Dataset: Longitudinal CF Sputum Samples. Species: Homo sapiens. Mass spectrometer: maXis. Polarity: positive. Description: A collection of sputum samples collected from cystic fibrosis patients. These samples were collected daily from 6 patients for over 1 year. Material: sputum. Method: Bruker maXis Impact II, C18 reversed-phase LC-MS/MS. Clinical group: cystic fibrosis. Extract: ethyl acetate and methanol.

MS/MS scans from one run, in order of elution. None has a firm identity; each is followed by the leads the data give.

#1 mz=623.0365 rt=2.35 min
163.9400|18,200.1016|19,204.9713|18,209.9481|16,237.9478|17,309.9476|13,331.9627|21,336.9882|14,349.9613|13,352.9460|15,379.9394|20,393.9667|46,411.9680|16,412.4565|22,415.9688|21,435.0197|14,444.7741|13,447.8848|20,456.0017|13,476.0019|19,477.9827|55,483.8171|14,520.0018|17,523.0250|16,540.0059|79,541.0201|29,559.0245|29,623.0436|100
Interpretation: Unknown.

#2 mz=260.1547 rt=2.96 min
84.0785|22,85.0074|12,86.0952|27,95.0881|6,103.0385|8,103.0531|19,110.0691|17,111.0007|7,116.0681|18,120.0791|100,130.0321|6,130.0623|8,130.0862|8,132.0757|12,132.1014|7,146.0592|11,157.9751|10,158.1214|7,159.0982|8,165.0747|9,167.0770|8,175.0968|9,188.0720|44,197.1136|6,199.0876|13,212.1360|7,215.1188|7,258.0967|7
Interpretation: By mass alone: 86.0952 C5H12N+.

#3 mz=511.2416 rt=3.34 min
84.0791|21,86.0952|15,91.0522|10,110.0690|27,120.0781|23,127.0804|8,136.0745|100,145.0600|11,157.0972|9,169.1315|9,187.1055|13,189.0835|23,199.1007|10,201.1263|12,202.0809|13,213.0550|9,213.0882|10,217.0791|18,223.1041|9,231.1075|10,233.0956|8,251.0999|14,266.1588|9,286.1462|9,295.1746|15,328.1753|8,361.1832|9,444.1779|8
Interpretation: By mass alone: 86.0952 C5H12N+, 84.0791 C5H10N+.

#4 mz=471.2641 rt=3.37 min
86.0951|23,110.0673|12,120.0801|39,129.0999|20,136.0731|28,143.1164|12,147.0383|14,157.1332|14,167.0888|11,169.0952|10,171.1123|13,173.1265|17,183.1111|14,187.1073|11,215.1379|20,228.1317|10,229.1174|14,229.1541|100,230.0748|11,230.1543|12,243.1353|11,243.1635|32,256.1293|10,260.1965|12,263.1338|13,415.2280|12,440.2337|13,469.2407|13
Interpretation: By mass alone: 157.1332 C8H17N2O+, 120.0801 C8H10N+, 86.0951 C5H12N+.

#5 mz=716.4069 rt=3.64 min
120.0782|8 C6H11NNa+,129.0990|9,143.1160|9 C7H15N2O+,173.1283|10,215.1366|17,228.1355|8,237.1371|21 C16H17N2+,238.1298|10,242.1173|8,264.1641|9,284.1201|18,285.1292|9,300.1501|10,301.1464|12,311.1664|12,314.1547|12,354.2057|11,397.2026|11,441.1988|8,455.2815|14,486.2520|13,487.2606|11,500.2522|9,568.2021|8,623.3380|11,625.3564|8 C26H50N8NaO8+,713.4576|8,716.4055|100 precursor
Interpretation: Ion formula probably C32H55N9NaO8+. Another ion of the same compound would help confirm this.

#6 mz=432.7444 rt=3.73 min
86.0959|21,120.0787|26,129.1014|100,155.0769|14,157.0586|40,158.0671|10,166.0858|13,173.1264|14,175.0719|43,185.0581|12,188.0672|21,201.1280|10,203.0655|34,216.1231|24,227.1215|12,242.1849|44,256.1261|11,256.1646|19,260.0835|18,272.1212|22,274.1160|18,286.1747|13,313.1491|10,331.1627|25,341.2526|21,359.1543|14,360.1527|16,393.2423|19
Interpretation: By mass alone: 86.0959 C5H12N+.

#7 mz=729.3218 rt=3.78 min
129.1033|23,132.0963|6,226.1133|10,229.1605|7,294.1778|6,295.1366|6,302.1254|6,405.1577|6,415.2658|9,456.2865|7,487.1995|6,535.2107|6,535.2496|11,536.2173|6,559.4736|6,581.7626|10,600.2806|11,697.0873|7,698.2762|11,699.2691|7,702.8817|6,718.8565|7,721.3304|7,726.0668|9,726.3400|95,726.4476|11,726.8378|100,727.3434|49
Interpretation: Precursor loses CH5N to 698.2762, C5H7NO3 to 600.2806.

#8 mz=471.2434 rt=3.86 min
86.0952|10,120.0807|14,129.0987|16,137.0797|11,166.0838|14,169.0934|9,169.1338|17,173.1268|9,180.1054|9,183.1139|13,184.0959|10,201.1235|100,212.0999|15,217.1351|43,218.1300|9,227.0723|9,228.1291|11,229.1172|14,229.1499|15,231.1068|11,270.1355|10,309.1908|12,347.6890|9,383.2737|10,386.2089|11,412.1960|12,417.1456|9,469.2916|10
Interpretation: Precursor loses C6H10O5 to 309.1908. By mass alone: 120.0807 C8H10N+, 86.0952 C5H12N+.

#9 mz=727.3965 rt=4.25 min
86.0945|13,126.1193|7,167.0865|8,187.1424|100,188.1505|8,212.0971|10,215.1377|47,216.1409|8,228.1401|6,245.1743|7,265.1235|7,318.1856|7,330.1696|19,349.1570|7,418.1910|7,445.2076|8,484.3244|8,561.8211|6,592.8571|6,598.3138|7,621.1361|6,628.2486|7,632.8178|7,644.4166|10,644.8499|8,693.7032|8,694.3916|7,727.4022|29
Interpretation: By mass alone: 86.0945 C5H12N+.

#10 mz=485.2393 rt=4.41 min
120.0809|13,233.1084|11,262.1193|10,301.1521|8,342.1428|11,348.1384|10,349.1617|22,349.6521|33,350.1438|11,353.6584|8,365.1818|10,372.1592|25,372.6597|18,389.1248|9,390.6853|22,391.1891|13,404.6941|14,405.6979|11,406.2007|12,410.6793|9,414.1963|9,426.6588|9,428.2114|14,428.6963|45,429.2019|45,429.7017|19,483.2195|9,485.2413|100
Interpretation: By mass alone: 120.0809 C8H10N+.

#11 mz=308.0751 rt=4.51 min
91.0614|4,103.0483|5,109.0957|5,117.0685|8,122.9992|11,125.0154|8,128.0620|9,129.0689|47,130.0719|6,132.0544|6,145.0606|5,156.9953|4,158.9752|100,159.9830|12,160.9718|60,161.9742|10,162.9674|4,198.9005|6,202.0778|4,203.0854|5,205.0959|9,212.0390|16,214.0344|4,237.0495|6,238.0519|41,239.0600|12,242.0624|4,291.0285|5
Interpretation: By mass alone: 129.0689 C10H9+, 103.0483 C3H7N2O2+.

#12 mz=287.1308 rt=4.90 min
91.0817|4,141.0677|4 C11H9+,158.9729|4,164.0644|3,165.0687|78 C13H9+,166.0770|100,166.9743|3,167.0787|12,193.0982|5 C15H13+,194.0715|3,198.9933|4,201.0464|29 C13H10Cl+ from *C(c1ccccc1)c1ccc(Cl)cc1,202.1653|4,203.0406|12
Interpretation: Likely 1-[(4-Chlorophenyl)phenylmethyl]piperazine, Clc1ccc(C(c2ccccc2)N2CCNCC2)cc1 (C17H19ClN2, [M+H]+). Likely class: Benzene and substituted derivatives.
Candidates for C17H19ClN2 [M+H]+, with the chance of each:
- 1-[(4-Chlorophenyl)phenylmethyl]piperazine, Clc1ccc(C(c2ccccc2)N2CCNCC2)cc1, p=0.85
- none of these, p=0.15

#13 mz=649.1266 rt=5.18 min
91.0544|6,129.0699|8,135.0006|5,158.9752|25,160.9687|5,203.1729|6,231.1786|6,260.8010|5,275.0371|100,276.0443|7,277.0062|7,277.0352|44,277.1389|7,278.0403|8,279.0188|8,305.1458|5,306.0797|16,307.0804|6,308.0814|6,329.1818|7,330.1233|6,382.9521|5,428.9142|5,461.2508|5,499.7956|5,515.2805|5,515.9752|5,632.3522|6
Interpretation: By mass alone: 129.0699 C10H9+, 91.0544 C7H7+.

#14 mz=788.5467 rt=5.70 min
95.0815|13,120.0805|5 C8H10N+,135.0023|3,184.0711|36,263.2337|7 C18H31O+,282.2838|4,308.2966|5,319.1897|3,323.2915|4,352.2875|6,491.0509|3,577.8561|3,603.5365|37,604.5382|17,605.5488|100 C39H73O4+,606.5465|12,607.5542|5,656.3085|4,664.3251|4,666.9032|4,683.1516|5,707.4755|5 C37H72O10P+,708.8588|4,785.8908|3
Interpretation: Likely the lipid PS 36:2 (C42H78NO10P, [M+H]+).

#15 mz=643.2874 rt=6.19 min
119.0825|8,127.0769|7,129.0545|8 C6H9O3+,185.0394|5 C6H10NaO5+,203.0504|9 C6H12NaO6+,265.0088|8,266.0240|6,283.0189|100,286.1238|6,301.0348|11,337.1011|7,351.1533|7,357.0331|5 C12H15NaO9P+,358.2310|5,361.2805|9,362.2771|10,383.2585|6,384.9808|6,404.2676|5,411.0613|6 C12H21NaO12P+,454.9034|5,457.2237|6,473.7390|6,484.0704|8,547.5013|6,592.8668|8,630.9583|6,643.2841|29 precursor
Interpretation: A weak lead: LPI 20:4, C29H49O12P, [M+Na]+. This scan alone may not settle the call.
